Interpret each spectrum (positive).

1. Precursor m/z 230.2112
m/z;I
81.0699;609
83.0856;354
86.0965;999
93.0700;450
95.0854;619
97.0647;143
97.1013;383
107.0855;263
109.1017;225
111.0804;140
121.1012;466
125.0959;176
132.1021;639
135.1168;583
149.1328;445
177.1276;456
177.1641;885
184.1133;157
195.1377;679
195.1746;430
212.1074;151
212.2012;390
Likely formula C13H27NO2 ([M+H]+, ion C13H28NO2+). (p = 0.77). Observed at 211 s.
Peak assignments: 212.2012 C13H26NO+ | 195.1746 C13H23O+ | 177.1641 C13H21+ | 149.1328 C11H17+ | 135.1168 C10H15+ | 132.1021 C6H14NO2+ | 125.0959 C8H13O+ | 121.1012 C9H13+ | 111.0804 C7H11O+ | 109.1017 C8H13+ | 107.0855 C8H11+ | 97.1013 C7H13+ | 97.0647 C6H9O+ | 95.0854 C7H11+ | 93.0700 C7H9+ | 86.0965 C5H12N+ | 83.0856 C6H11+ | 81.0699 C6H9+

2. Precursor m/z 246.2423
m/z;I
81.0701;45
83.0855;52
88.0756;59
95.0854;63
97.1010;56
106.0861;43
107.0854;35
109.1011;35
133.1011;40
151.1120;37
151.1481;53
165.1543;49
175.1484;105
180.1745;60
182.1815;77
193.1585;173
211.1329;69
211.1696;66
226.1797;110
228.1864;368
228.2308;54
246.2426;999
Likely formula C14H28O2 ([M+NH4]+, ion C14H32NO2+). Observed at 203 s.

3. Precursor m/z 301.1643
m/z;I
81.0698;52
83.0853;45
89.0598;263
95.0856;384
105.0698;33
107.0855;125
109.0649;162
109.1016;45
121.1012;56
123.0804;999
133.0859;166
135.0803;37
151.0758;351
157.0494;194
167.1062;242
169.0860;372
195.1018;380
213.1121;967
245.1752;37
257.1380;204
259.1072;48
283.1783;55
Candidate ion formulas, none certain: C15H25O6+ (score 0.85, explains 95%). The first would be C15H24O6 as [M+H]+. Assuming C15H25O6+: fragment formulas: 257.1380 C13H21O5+, 213.1121 C11H17O4+, 195.1018 C11H15O3+, 169.0860 C9H13O3+, 167.1062 C10H15O2+, 157.0494 C7H9O4+, 151.0758 C9H11O2+, 133.0859 C6H13O3+, 123.0804 C8H11O+, 121.1012 C9H13+, 109.1016 C8H13+, 109.0649 C7H9O+, 107.0855 C8H11+, 95.0856 C7H11+, 89.0598 C4H9O2+, 83.0853 C6H11+, 81.0698 C6H9+. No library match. Observed at 217 s.

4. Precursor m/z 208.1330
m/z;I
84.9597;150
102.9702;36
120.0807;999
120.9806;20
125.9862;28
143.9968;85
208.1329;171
Ion formula probably C12H18NO2+. (p = 0.81). Observed at 200 s.
Peak assignments: 208.1329 precursor | 120.0807 C8H10N+

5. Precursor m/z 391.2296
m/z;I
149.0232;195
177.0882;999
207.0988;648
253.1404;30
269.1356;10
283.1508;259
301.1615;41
Likely Hexa(methoxymethyl)melamine, COCN(COC)c1nc(N(COC)COC)nc(N(COC)COC)n1 (C15H30N6O6, [M+H]+). (p = 0.79). Observed at 198 s.
Peak assignments: 301.1615 C11H21N6O4+ | 207.0988 C8H11N6O+ | 177.0882 C7H9N6+ | 149.0232 C8H5O3+
Candidates for C15H30N6O6 [M+H]+, with the chance of each: Hexa(methoxymethyl)melamine, COCN(COC)c1nc(N(COC)COC)nc(N(COC)COC)n1: 0.79 | not listed: 0.21

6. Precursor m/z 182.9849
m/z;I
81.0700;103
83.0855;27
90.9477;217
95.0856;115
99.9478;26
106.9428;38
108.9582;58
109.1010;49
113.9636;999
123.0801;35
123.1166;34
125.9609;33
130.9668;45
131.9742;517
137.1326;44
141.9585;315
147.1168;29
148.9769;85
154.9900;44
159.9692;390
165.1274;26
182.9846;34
Reads as inorganic or metal-containing ion. (p = 0.80). Observed at 221 s.

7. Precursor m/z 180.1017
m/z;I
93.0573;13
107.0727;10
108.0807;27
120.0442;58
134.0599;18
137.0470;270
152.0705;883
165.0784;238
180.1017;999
Tentatively ethyl 4-(methylamino)benzoate, CCOC(=O)c1ccc(NC)cc1 (C10H13NO2, [M+H]+). Likely class: Benzene and substituted derivatives. (p = 0.54). Observed at 218 s.
Peak assignments: 180.1017 precursor | 165.0784 C9H11NO2+• | 152.0705 C8H10NO2+ | 137.0470 C7H7NO2+• | 120.0442 C7H6NO+
Candidates for C10H13NO2 [M+H]+, with the chance of each: ethyl 4-(methylamino)benzoate, CCOC(=O)c1ccc(NC)cc1: 0.54 | not listed: 0.46

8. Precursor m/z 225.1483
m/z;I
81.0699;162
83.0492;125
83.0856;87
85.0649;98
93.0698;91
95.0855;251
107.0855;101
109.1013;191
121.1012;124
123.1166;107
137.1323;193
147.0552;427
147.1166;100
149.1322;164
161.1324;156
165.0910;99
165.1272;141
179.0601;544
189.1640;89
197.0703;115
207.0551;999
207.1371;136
Likely formula C13H20O3 ([M+H]+, ion C13H21O3+). Observed at 199 s.

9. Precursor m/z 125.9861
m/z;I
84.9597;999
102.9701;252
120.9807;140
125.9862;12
Reads as calcium adduct ion (CaC3H4NO2+). (p = 0.65). Observed at 193 s.

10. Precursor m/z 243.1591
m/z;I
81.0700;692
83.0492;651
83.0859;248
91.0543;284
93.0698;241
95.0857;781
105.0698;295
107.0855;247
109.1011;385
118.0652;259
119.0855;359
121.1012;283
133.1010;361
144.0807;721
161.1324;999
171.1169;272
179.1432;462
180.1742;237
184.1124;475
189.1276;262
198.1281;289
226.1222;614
Precursor loses 3 H2O to 189.1276, CH2O2 + H2O to 179.1432. Low-mass fragments fit 144.0807 C10H10N+, 121.1012 C9H13+, 118.0652 C8H8N+, 109.1011 C8H13+, 107.0855 C8H11+, 95.0857 C7H11+, 93.0698 C7H9+, 83.0859 C6H11+, 83.0492 C5H7O+, 81.0700 C6H9+. No confident formula. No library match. Observed at 215 s.

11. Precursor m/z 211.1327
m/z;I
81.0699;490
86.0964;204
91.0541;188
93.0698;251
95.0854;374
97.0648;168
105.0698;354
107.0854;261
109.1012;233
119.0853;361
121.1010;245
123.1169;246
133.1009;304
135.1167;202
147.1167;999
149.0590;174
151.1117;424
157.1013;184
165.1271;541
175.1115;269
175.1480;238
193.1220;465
Precursor loses H2O to 193.1220, CH2O2 to 165.1271, C2H4O2 to 151.1117, CH2O2 + H2O to 147.1167. Low-mass fragments fit 165.1271 C11H17O+, 151.1117 C10H15O+, 147.1167 C11H15+, 135.1167 C10H15+, 133.1009 C10H13+, 123.1169 C9H15+, 121.1010 C9H13+, 119.0853 C9H11+, 109.1012 C8H13+, 107.0854 C8H11+, 105.0698 C8H9+, 97.0648 C6H9O+, 95.0854 C7H11+, 93.0698 C7H9+, 91.0541 C7H7+, 86.0964 C5H12N+, 81.0699 C6H9+. Often a marker: 91.0541 (benzyl or tropylium), 86.0964 (leucine or isoleucine immonium); isomers are possible. No confident formula. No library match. Observed at 193 s.

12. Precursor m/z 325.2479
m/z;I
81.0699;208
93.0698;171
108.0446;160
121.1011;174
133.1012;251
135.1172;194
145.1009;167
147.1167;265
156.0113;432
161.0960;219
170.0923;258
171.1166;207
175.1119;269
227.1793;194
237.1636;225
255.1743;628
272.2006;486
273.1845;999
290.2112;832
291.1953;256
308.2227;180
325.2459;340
Ion formula probably C18H33N2O3+. This ion alone may not settle the call. (p = 0.55). Observed at 196 s.
Peak assignments: 325.2459 precursor | 308.2227 C18H30NO3+ | 290.2112 C18H28NO2+ | 272.2006 C18H26NO+ | 227.1793 C17H23+ | 175.1119 C12H15O+ | 171.1166 C13H15+ | 161.0960 C11H13O+ | 147.1167 C11H15+ | 145.1009 C11H13+ | 135.1172 C10H15+ | 133.1012 C10H13+ | 121.1011 C9H13+ | 108.0446 C6H6NO+ | 93.0698 C7H9+ | 81.0699 C6H9+

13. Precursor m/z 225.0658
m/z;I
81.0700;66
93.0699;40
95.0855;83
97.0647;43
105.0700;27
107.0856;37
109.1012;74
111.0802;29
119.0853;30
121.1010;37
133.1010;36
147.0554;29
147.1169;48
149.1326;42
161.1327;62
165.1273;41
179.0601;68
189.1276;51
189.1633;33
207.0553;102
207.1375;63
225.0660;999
Tentatively phenazine-1-carboxylic acid, O=C(O)c1cccc2nc3ccccc3nc12 (C13H8N2O2, [M+H]+). Observed at 201 s.

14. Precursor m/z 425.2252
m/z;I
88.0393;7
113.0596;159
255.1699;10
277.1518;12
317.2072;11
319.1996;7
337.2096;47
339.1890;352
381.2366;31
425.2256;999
Likely formula C19H34N2O7 ([M+Na]+, ion C19H34N2NaO7+). Likely class: Carboxylic acids and derivatives. (p = 0.88). Observed at 225 s.
Peak assignments: 425.2256 precursor | 381.2366 C18H34N2NaO5+ | 339.1890 C15H28N2NaO5+ | 337.2096 C16H30N2NaO4+ | 113.0596 C6H9O2+
Candidates for C19H34N2O7 [M+Na]+, with the chance of each: C=C(C)C(=O)OCCOC(=O)NCC(C)(C)CC(C)CCNC(=O)OCCO: 0.11 | C=C(C)C(=O)OCCOC(=O)NCCC(C)CC(C)(C)CNC(=O)OCCO: 0.09 | C=C(C)C(=O)OCCOC(=O)NCC(C)CC(C)(C)CCNC(=O)OCCO (in silico): 0.07 | C=C(C)C(=O)OCCOC(=O)NCCC(C)(C)CC(C)CNC(=O)OCCO (in silico): 0.06 | not listed: 0.67

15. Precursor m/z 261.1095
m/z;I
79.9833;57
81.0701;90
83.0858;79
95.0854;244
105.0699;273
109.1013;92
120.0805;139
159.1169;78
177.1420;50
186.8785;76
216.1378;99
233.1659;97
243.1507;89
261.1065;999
Low-mass fragments fit 159.1169 C12H15+, 120.0805 C8H10N+, 109.1013 C8H13+, 105.0699 C8H9+, 95.0854 C7H11+, 83.0858 C6H11+, 81.0701 C6H9+. Often a marker: 120.0805 (phenylalanine immonium); isomers are possible. No confident formula. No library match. Observed at 212 s.

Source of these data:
Sample origin: Homo sapiens
Acquired on: Q Exactive
Study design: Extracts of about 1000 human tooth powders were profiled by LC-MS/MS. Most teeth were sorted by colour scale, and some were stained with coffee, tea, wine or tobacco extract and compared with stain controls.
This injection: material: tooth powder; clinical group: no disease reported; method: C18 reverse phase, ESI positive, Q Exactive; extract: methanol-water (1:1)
Dataset: phase2 1000 teeth
Keywords: Teeth, Stains
Accession: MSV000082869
